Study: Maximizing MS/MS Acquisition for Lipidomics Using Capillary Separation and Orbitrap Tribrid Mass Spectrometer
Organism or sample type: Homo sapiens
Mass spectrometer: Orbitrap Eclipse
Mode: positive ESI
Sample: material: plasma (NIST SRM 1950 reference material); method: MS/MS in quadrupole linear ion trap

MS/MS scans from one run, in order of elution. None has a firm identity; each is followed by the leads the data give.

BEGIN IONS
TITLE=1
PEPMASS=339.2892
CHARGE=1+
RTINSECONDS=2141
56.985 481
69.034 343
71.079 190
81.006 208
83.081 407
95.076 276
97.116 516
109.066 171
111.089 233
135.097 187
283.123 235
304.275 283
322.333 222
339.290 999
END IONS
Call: No annotation.

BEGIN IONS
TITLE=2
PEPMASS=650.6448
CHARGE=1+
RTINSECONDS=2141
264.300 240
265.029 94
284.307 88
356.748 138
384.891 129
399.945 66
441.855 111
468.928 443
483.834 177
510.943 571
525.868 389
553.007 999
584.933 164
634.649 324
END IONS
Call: Best ion formula, uncertain: C42H84NO3+. Much of the strong signal is not assigned to this ion.

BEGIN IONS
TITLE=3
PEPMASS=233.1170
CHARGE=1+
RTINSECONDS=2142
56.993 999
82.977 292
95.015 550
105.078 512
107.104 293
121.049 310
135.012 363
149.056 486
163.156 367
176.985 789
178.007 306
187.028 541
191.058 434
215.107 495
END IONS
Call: Precursor loses H2O to 215.107.

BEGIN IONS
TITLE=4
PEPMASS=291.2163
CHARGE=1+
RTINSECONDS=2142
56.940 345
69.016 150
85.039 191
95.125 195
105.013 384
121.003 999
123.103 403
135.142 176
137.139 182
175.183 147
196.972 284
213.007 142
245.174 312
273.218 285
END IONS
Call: Precursor loses C2H6O to 245.174.

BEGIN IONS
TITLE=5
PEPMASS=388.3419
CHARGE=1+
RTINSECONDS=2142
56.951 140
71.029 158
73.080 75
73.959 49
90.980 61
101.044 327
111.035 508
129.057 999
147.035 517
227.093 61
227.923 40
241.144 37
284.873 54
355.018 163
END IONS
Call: Best ion formula, uncertain: C22H46NO4+. Much of the strong signal is not assigned to this ion.

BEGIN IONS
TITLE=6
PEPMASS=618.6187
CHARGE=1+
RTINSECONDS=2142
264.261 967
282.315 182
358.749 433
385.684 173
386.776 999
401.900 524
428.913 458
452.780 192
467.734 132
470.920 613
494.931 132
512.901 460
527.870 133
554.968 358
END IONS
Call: Likely inorganic or metal-containing ion.

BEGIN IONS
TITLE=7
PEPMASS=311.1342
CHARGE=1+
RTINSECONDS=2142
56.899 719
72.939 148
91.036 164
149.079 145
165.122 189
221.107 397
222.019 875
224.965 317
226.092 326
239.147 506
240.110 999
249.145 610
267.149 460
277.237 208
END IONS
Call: Likely siloxane background ion. This scan alone may not settle the call.

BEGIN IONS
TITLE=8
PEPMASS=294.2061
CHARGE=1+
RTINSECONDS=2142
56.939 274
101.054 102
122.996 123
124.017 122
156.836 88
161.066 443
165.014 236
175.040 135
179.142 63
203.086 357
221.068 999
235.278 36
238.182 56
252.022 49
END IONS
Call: Best ion formula, uncertain: C17H28NO3+. This scan alone may not settle the call. Much of the strong signal is not assigned to this ion.

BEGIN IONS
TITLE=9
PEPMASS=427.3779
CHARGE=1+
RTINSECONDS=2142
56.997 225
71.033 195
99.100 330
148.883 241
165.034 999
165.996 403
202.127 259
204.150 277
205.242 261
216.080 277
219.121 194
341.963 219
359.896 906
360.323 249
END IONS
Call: The ion is C26H51O4+. This scan alone may not settle the call. Much of the strong signal is not assigned to this ion.

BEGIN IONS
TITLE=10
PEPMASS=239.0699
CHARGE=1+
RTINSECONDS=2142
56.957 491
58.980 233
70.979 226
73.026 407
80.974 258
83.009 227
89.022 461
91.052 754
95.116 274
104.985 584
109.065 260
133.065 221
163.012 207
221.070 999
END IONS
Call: Unknown.

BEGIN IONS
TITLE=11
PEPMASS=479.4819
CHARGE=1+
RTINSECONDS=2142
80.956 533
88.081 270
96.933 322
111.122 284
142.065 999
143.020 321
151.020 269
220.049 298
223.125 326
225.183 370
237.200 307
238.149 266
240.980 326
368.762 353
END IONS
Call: Unassigned.

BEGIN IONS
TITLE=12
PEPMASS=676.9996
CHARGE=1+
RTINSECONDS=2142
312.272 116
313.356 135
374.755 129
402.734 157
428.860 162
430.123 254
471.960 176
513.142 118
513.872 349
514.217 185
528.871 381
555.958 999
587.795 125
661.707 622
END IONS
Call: Likely inorganic or metal-containing ion.

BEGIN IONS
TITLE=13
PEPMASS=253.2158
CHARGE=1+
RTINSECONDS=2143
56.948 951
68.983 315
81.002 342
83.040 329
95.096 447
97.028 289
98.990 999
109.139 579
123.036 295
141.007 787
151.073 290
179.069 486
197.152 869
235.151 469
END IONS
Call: Precursor loses C4H8 to 197.152.

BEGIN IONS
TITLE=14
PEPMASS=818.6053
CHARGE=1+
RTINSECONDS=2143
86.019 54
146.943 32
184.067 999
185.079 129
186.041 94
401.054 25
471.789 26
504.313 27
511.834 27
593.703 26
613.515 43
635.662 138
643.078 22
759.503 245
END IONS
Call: Best ion formula, uncertain: C48H85NO7P+. Much of the strong signal is not assigned to this ion.

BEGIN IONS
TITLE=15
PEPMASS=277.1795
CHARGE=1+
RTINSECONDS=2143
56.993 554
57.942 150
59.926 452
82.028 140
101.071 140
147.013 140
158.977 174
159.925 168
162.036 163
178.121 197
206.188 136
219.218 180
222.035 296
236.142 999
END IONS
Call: Unknown.

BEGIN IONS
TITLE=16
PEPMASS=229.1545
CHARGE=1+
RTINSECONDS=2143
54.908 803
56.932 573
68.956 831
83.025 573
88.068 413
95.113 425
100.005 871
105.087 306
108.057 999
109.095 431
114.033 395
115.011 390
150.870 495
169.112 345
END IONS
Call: Best ion formula, uncertain: C11H21N2O3+. This scan alone may not settle the call.

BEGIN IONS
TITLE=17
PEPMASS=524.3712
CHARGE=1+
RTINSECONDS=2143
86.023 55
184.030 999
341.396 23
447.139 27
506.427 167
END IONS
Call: Best ion formula, uncertain: C26H55NO7P+.

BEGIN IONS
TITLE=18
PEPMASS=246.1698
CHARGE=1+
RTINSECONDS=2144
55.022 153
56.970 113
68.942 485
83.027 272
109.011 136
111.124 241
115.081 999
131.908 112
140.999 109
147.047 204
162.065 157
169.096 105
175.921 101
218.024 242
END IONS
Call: Best ion formula, uncertain: C12H24NO4+. Much of the strong signal is not assigned to this ion.

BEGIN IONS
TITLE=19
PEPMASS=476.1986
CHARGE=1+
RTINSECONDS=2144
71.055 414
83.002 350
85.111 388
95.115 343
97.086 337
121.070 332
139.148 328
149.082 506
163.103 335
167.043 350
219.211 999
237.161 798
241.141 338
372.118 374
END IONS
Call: Unknown.

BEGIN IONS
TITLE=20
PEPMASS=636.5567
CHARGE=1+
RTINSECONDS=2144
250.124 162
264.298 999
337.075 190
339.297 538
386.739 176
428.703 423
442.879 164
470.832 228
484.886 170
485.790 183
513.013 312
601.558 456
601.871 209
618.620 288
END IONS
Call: Best ion formula, uncertain: C39H74NO5+. This scan alone may not settle the call. Much of the strong signal is not assigned to this ion.

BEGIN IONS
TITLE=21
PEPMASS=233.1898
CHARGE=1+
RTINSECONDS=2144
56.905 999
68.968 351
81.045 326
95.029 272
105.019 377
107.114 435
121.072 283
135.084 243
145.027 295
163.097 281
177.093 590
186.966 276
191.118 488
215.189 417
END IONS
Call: Best ion formula, uncertain: C16H25O+. The call may need more than this one scan. Much of the strong signal is not assigned to this ion.

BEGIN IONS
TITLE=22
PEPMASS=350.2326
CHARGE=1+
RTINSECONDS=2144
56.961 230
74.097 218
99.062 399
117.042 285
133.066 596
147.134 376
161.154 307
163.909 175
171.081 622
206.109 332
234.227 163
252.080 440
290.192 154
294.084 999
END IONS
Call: Likely formula C20H31NO4 ([M+H]+, ion C20H32NO4+).

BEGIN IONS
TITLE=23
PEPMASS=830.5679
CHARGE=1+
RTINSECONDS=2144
81.051 36
86.063 85
147.088 110
184.037 999
185.018 43
285.098 39
286.100 45
564.335 42
566.317 54
566.734 41
570.553 50
625.559 78
647.551 539 C41H76O3P+
771.481 226
END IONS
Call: Best ion formula, uncertain: C46H82NNaO8P+.

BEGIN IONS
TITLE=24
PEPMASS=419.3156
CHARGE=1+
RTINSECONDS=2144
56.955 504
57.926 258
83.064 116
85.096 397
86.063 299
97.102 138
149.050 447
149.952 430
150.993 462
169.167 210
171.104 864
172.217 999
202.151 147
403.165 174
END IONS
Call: Best ion formula, uncertain: C26H43O4+. Much of the strong signal is not assigned to this ion.

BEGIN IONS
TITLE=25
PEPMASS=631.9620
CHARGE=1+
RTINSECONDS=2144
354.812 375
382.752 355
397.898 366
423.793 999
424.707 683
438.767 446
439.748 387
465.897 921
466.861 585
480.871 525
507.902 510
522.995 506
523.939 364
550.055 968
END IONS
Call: Likely inorganic or metal-containing ion.

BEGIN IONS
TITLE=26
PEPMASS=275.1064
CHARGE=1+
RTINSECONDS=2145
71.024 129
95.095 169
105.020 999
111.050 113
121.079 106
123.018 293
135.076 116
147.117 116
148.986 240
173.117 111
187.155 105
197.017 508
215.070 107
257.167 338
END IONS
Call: No confident match or formula.

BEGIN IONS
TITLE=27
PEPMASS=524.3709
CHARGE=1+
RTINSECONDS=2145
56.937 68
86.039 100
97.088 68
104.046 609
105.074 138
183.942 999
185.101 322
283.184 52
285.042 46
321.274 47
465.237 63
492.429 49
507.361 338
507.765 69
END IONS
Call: Best ion formula, uncertain: C26H55NO7P+. This scan alone may not settle the call. Much of the strong signal is not assigned to this ion.

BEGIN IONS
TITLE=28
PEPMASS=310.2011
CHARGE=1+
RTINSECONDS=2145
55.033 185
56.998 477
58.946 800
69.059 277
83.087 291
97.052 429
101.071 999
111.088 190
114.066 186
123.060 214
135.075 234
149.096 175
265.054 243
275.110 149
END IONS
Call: Best ion formula, uncertain: C17H28NO4+. Much of the strong signal is not assigned to this ion.

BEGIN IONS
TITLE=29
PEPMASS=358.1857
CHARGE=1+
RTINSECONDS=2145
54.964 75
56.949 79
71.030 48
72.941 51
81.028 46
83.073 43
91.116 41
95.095 59
99.043 999 C5H7O2+
100.032 371
226.086 46 C14H12NO2+
270.171 170
341.063 40
341.420 58
END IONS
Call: Best ion formula, uncertain: C17H28NO7+.
